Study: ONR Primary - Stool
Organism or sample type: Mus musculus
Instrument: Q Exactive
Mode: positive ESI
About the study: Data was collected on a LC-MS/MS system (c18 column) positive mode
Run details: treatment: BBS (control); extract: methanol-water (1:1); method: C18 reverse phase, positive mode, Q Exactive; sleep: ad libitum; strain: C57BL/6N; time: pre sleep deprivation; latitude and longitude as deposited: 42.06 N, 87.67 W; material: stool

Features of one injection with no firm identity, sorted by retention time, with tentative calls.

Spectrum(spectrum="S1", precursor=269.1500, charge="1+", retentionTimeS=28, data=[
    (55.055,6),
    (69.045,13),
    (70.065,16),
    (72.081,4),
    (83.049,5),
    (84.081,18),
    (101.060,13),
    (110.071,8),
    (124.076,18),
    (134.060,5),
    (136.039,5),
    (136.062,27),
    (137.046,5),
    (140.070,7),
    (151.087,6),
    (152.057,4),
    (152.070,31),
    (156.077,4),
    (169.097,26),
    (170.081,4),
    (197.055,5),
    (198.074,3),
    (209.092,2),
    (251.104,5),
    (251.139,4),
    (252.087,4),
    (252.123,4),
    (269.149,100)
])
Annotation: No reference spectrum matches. Formula: undetermined. Losses from the precursor: NH3 to 252.123, H2O to 251.139. Small ions: 170.081 C8H12NO3+, 169.097 C8H13N2O2+, 152.070 C8H10NO2+, 151.087 C8H11N2O+, 140.070 C7H10NO2+, 136.062 C5H6N5+, 124.076 C7H10NO+, 110.071 C5H8N3+, 101.060 C5H9O2+, 84.081 C5H10N+, 83.049 C5H7O+, 72.081 C4H10N+, 70.065 C4H8N+, 69.045 C3H5N2+, 55.055 C4H7+. Possible markers: 136.062 (protonated adenine), 110.071 (histidine immonium), 84.081 (lysine or pipecolate immonium).

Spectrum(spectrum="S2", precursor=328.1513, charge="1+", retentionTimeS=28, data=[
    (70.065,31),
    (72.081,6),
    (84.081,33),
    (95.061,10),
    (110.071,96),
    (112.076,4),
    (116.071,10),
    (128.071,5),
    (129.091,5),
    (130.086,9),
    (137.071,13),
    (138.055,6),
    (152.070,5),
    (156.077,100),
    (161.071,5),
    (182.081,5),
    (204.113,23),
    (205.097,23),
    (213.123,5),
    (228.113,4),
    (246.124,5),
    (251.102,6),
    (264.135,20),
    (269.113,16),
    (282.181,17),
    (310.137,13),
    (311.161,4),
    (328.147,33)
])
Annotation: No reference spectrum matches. Tentative formulas, best first: C14H22N3O6+ (85% of fragment height); C15H18N7O2+ (75% of fragment height). Losses from the precursor: CH2O2 + H2O to 264.135. Small ions: 156.077 C6H10N3O2+, 138.055 C7H8NO2+, 137.071 C7H9N2O+, 130.086 C6H12NO2+, 128.071 C6H10NO2+, 116.071 C5H10NO2+, 110.071 C5H8N3+, 95.061 C5H7N2+, 84.081 C5H10N+, 72.081 C4H10N+, 70.065 C4H8N+. Possible markers: 110.071 (histidine immonium), 84.081 (lysine or pipecolate immonium), 70.065 (proline immonium).

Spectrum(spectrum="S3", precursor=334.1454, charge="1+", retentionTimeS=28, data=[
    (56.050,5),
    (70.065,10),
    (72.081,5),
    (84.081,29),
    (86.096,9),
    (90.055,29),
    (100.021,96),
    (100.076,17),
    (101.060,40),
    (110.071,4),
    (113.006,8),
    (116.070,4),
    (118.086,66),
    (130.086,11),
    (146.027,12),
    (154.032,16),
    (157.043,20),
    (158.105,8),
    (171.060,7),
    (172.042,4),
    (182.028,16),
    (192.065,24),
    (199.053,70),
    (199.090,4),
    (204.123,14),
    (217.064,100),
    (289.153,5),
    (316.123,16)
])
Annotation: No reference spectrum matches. Formula: undetermined. Small ions: 130.086 C6H12NO2+, 118.086 C5H12NO2+, 101.060 C5H9O2+, 100.076 C5H10NO+, 90.055 C3H8NO2+, 86.096 C5H12N+, 84.081 C5H10N+, 70.065 C4H8N+. Possible markers: 84.081 (lysine or pipecolate immonium).
